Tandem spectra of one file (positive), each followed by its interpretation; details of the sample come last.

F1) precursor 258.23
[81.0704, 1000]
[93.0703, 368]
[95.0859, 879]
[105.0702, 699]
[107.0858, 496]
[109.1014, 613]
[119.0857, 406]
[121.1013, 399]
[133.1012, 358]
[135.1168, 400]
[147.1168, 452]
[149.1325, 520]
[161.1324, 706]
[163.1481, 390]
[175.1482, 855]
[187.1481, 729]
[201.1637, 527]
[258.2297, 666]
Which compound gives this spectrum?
Ion formula C19H29+; adduct and structure open. The selected precursor is its M+1 isotope peak. Estimated probability 0.91. Retention 7.3 min.

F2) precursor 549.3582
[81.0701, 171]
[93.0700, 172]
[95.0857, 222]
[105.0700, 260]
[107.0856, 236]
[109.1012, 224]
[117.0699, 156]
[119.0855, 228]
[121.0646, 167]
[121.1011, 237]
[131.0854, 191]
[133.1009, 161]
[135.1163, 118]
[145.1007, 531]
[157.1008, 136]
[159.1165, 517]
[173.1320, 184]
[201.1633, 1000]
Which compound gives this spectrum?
Fragments with one fitting formula: 173.1320 C13H17+, 157.1008 C12H13+, 121.0646 C8H9O+, 119.0855 C9H11+, 117.0699 C9H9+, 109.1012 C8H13+, 107.0856 C8H11+, 105.0700 C8H9+, 95.0857 C7H11+, 93.0700 C7H9+, 81.0701 C6H9+. No confident formula. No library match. Retention 6.6 min.

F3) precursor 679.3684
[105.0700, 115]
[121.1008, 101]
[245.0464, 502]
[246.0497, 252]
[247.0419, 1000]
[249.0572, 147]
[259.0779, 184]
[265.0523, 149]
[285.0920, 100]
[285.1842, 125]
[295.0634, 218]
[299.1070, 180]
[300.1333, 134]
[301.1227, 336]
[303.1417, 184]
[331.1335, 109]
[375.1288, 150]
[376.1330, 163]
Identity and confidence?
Fragments with one fitting formula: 105.0700 C8H9+. No confident formula. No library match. Retention 6.5 min.

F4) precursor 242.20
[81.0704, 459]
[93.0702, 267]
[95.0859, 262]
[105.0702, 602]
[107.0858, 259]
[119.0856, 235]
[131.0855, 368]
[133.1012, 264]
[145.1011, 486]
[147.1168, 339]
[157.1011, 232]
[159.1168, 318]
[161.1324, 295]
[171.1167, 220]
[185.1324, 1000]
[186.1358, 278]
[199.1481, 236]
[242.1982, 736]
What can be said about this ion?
No confident formula. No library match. Retention 6.7 min.

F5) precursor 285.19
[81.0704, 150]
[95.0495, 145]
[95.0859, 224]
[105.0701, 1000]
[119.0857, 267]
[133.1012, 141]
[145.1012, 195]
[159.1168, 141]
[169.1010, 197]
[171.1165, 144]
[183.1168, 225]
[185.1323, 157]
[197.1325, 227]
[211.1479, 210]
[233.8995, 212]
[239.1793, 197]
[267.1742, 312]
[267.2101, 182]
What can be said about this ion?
Fragments with one fitting formula: 95.0859 C7H11+, 95.0495 C6H7O+, 81.0704 C6H9+. No confident formula. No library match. Retention 7.1 min.

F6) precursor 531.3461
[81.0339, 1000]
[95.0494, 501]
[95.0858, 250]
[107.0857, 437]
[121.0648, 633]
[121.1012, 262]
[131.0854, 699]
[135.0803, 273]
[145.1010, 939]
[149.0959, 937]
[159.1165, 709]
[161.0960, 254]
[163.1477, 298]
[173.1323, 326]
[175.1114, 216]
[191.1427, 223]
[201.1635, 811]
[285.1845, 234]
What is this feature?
Fragments with one fitting formula: 173.1323 C13H17+, 149.0959 C10H13O+, 135.0803 C9H11O+, 121.0648 C8H9O+, 107.0857 C8H11+, 95.0858 C7H11+, 95.0494 C6H7O+, 81.0339 C5H5O+. No confident formula. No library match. Retention 7.0 min.

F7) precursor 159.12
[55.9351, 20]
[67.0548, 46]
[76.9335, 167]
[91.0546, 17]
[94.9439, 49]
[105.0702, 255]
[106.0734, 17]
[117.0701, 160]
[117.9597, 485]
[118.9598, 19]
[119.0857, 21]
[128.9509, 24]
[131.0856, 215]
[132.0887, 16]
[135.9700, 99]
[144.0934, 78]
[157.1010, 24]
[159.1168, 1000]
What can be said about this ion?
No confident formula. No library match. Retention 6.7 min.

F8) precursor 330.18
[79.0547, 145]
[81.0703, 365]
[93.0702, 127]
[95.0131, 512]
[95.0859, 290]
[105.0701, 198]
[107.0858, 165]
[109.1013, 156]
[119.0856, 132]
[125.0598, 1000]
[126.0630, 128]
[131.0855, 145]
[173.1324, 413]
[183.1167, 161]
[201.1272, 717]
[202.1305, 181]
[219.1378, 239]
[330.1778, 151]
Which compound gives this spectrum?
Fragments with one fitting formula: 173.1324 C13H17+, 125.0598 C7H9O2+, 119.0856 C9H11+, 109.1013 C8H13+, 107.0858 C8H11+, 105.0701 C8H9+, 95.0859 C7H11+, 95.0131 C5H3O2+, 93.0702 C7H9+, 81.0703 C6H9+, 79.0547 C6H7+. No confident formula. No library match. Retention 6.7 min.

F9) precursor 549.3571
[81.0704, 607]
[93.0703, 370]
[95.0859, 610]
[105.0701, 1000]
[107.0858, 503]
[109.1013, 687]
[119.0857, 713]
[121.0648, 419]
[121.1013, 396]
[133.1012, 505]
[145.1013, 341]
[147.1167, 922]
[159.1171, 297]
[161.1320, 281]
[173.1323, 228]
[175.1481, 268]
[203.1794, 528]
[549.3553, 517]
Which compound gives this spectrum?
Fragments with one fitting formula: 173.1323 C13H17+, 121.0648 C8H9O+, 119.0857 C9H11+, 109.1013 C8H13+, 107.0858 C8H11+, 105.0701 C8H9+, 95.0859 C7H11+, 93.0703 C7H9+, 81.0704 C6H9+. No confident formula. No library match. Retention 7.4 min.

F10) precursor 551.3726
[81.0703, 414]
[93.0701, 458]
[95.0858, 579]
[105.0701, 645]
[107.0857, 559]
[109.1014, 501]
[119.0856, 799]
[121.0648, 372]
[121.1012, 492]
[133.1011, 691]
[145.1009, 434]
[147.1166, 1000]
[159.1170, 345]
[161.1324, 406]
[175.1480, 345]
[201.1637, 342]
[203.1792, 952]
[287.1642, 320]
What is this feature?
Fragments with one fitting formula: 161.1324 C12H17+, 121.0648 C8H9O+, 119.0856 C9H11+, 109.1014 C8H13+, 107.0857 C8H11+, 105.0701 C8H9+, 95.0858 C7H11+, 93.0701 C7H9+, 81.0703 C6H9+. No confident formula. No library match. Retention 6.7 min.

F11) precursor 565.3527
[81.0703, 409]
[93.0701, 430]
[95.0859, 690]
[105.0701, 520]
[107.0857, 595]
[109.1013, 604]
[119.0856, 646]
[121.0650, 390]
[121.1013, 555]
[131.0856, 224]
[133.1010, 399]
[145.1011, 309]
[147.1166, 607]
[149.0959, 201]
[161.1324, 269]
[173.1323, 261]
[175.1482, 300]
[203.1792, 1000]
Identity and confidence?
Fragments with one fitting formula: 173.1323 C13H17+, 161.1324 C12H17+, 149.0959 C10H13O+, 121.0650 C8H9O+, 119.0856 C9H11+, 109.1013 C8H13+, 107.0857 C8H11+, 105.0701 C8H9+, 95.0859 C7H11+, 93.0701 C7H9+, 81.0703 C6H9+. No confident formula. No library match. Retention 6.8 min.

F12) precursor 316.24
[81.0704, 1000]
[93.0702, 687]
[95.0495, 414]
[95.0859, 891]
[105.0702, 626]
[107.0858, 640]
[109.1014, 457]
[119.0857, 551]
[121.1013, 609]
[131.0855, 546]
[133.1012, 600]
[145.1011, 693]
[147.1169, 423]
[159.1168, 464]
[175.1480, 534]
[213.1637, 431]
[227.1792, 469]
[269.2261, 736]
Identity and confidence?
Fragments with one fitting formula: 119.0857 C9H11+, 109.1014 C8H13+, 107.0858 C8H11+, 105.0702 C8H9+, 95.0859 C7H11+, 95.0495 C6H7O+, 93.0702 C7H9+, 81.0704 C6H9+. No confident formula. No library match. Retention 6.8 min.

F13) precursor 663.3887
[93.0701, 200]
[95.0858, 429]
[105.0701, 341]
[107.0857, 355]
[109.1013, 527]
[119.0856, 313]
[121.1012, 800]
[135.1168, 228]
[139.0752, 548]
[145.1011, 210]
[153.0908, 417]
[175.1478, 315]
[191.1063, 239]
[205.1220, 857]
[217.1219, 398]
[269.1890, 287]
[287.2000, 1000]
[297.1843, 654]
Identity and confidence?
Fragments with one fitting formula: 119.0856 C9H11+, 109.1013 C8H13+, 107.0857 C8H11+, 105.0701 C8H9+, 95.0858 C7H11+, 93.0701 C7H9+. No confident formula. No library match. Retention 6.7 min.

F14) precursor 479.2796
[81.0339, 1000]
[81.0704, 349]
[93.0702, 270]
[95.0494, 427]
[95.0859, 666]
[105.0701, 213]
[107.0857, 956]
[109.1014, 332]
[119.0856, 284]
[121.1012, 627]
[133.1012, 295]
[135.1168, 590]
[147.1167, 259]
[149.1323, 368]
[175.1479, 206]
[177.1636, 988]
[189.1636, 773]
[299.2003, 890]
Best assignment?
Fragments with one fitting formula: 149.1323 C11H17+, 119.0856 C9H11+, 109.1014 C8H13+, 107.0857 C8H11+, 105.0701 C8H9+, 95.0859 C7H11+, 95.0494 C6H7O+, 93.0702 C7H9+, 81.0704 C6H9+, 81.0339 C5H5O+. No confident formula. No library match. Retention 6.6 min.

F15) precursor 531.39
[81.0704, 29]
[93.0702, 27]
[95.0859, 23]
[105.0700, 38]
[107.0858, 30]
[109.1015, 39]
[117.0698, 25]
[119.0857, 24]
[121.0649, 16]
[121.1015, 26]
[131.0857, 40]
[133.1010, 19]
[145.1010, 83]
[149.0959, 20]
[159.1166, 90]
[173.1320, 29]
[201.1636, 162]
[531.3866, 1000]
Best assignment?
Fragments with one fitting formula: 149.0959 C10H13O+, 121.0649 C8H9O+, 119.0857 C9H11+, 117.0698 C9H9+, 109.1015 C8H13+, 107.0858 C8H11+, 105.0700 C8H9+, 95.0859 C7H11+, 93.0702 C7H9+, 81.0704 C6H9+. No confident formula. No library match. Retention 7.1 min.

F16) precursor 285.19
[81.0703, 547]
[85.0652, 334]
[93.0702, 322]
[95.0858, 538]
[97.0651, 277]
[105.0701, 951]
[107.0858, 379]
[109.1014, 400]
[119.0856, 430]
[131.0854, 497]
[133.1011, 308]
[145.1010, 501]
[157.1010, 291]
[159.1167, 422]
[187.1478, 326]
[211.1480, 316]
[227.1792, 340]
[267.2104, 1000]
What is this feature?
Fragments with one fitting formula: 109.1014 C8H13+, 107.0858 C8H11+, 97.0651 C6H9O+, 95.0858 C7H11+, 93.0702 C7H9+, 85.0652 C5H9O+, 81.0703 C6H9+. No confident formula. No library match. Retention 6.6 min.

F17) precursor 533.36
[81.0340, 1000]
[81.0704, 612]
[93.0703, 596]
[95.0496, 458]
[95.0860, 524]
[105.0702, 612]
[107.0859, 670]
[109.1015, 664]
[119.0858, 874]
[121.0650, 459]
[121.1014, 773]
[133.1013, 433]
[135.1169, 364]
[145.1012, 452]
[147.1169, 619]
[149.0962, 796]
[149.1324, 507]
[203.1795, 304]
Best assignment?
Fragments with one fitting formula: 149.1324 C11H17+, 149.0962 C10H13O+, 121.0650 C8H9O+, 119.0858 C9H11+, 109.1015 C8H13+, 107.0859 C8H11+, 105.0702 C8H9+, 95.0860 C7H11+, 95.0496 C6H7O+, 93.0703 C7H9+, 81.0704 C6H9+, 81.0340 C5H5O+. No confident formula. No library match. Retention 7.0 min.

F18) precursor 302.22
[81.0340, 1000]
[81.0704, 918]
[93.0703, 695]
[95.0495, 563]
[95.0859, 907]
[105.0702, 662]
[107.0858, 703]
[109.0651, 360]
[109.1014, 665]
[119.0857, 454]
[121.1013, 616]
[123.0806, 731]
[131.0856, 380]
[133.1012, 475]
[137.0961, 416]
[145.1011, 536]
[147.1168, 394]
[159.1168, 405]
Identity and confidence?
Ion formula probably C20H29O2+. The selected precursor is its M+1 isotope peak. Estimated probability 0.83. Retention 6.9 min.

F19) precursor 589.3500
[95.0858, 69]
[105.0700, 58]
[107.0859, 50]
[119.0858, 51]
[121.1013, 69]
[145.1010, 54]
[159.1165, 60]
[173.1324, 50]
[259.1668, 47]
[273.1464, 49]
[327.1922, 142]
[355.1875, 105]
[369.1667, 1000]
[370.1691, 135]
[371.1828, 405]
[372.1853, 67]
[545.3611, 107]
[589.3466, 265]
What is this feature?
Fragments with one fitting formula: 173.1324 C13H17+, 119.0858 C9H11+, 105.0700 C8H9+, 95.0858 C7H11+. No confident formula. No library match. Retention 7.2 min.

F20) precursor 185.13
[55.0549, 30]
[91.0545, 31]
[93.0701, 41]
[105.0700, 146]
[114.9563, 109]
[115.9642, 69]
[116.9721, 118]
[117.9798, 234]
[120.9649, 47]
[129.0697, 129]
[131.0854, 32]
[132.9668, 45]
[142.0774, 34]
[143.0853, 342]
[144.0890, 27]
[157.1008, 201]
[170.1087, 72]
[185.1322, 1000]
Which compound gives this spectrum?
Fragments with one fitting formula: 105.0700 C8H9+, 93.0701 C7H9+, 91.0545 C7H7+. No confident formula. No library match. Retention 6.7 min.

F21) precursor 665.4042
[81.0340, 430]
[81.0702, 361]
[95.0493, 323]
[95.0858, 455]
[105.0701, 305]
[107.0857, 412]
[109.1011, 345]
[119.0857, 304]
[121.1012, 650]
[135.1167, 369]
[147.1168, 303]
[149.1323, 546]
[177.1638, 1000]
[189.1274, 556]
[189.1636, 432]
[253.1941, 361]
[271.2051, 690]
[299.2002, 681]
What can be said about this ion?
Fragments with one fitting formula: 149.1323 C11H17+, 119.0857 C9H11+, 109.1011 C8H13+, 107.0857 C8H11+, 105.0701 C8H9+, 95.0858 C7H11+, 95.0493 C6H7O+, 81.0702 C6H9+, 81.0340 C5H5O+. No confident formula. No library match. Retention 7.2 min.

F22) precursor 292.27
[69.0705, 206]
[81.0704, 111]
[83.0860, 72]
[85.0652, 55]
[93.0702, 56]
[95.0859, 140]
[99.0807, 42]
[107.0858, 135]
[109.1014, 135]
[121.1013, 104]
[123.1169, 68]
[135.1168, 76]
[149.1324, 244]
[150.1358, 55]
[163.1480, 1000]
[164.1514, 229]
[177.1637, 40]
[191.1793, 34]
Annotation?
Fragments with one fitting formula: 85.0652 C5H9O+, 83.0860 C6H11+, 81.0704 C6H9+, 69.0705 C5H9+. No confident formula. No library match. Retention 6.8 min.

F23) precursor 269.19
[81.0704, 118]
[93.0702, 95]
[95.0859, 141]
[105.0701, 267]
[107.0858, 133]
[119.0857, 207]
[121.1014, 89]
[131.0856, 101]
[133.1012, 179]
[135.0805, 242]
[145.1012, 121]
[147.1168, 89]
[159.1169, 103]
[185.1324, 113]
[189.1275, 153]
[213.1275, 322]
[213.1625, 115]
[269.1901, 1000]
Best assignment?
Fragments with one fitting formula: 135.0805 C9H11O+, 119.0857 C9H11+, 107.0858 C8H11+, 105.0701 C8H9+, 95.0859 C7H11+, 93.0702 C7H9+, 81.0704 C6H9+. No confident formula. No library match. Retention 7.4 min.

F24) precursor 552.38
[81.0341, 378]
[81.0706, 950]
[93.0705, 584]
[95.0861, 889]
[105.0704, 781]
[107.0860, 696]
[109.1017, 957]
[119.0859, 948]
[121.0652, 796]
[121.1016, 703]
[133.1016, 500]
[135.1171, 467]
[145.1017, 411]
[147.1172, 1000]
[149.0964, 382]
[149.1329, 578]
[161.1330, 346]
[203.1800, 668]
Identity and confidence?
Fragments with one fitting formula: 161.1330 C12H17+, 149.1329 C11H17+, 149.0964 C10H13O+, 121.0652 C8H9O+, 119.0859 C9H11+, 109.1017 C8H13+, 107.0860 C8H11+, 105.0704 C8H9+, 95.0861 C7H11+. No confident formula. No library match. Retention 7.0 min.

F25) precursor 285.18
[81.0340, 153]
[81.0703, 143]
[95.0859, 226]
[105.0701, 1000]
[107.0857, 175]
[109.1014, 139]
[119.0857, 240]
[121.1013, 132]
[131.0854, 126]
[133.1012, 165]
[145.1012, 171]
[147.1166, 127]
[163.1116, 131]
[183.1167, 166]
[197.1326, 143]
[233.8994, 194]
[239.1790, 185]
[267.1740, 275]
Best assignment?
Fragments with one fitting formula: 163.1116 C11H15O+, 119.0857 C9H11+, 109.1014 C8H13+, 107.0857 C8H11+, 105.0701 C8H9+, 95.0859 C7H11+, 81.0703 C6H9+, 81.0340 C5H5O+. No confident formula. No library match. Retention 7.0 min.

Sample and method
Organism or sample type: Euphorbiaceae
MS platform: Q-Exactive Plus
Preparation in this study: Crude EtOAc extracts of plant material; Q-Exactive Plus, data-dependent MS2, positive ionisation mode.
Method: Q-Exactive Plus, ddMS2, positive mode
Material: plant crude extract
Extract: ethyl acetate
Setting: New Caledonia
Study: New Caledonian Euphorbiaceae part1
